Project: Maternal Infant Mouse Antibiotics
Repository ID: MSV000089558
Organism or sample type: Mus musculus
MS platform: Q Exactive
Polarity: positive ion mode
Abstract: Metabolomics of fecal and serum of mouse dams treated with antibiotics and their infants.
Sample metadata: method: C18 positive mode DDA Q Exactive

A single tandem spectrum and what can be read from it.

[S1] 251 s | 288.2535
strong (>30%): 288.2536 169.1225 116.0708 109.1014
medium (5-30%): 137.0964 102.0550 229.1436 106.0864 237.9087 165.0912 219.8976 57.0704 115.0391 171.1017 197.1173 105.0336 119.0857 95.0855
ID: The ion is C16H34NO3+. This scan alone may not settle the call.
